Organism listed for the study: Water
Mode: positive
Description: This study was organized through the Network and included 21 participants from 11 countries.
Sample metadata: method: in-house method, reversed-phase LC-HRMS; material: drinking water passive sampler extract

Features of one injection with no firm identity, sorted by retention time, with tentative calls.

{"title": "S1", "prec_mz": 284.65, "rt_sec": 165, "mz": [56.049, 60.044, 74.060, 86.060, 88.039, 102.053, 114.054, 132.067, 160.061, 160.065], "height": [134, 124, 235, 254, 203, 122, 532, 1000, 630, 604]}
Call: Fragments with one fitting formula: 56.049 C3H6N+. No formula scored well. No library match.

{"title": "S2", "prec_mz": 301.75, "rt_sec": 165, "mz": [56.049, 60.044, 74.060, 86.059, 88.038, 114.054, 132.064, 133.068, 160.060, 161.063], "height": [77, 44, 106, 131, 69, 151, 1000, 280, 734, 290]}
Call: Reads as inorganic or metal-containing ion. A better scan would help confirm this. (p = 0.78)

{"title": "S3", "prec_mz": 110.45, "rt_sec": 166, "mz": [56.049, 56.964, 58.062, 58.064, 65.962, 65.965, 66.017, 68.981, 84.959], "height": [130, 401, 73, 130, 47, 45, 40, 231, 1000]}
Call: Reads as inorganic or metal-containing ion. (p = 0.80)

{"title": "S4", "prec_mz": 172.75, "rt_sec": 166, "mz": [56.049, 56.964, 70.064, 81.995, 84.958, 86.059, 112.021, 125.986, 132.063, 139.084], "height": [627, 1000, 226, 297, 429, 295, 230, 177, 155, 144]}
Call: Reads as inorganic or metal-containing ion. A better scan would help confirm this. (p = 0.78)

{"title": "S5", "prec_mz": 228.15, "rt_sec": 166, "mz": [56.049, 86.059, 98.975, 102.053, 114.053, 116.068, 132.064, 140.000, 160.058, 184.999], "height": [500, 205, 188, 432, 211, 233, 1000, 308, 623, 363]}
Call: Reads as inorganic or metal-containing ion. A better scan would help confirm this. (p = 0.78)

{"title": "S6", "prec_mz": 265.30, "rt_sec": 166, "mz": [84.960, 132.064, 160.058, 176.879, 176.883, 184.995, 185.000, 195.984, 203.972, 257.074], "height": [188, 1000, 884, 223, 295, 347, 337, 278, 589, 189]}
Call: Reads as inorganic or metal-containing ion. A better scan would help confirm this. (p = 0.78)

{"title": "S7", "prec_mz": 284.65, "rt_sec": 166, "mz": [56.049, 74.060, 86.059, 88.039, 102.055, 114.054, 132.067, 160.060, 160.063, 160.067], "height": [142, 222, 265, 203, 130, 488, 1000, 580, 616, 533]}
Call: Fragments with one fitting formula: 56.049 C3H6N+. No formula scored well. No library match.

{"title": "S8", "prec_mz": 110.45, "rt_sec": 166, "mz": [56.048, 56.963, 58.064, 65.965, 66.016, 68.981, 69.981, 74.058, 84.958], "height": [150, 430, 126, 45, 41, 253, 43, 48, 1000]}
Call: Reads as inorganic or metal-containing ion. (p = 0.80)
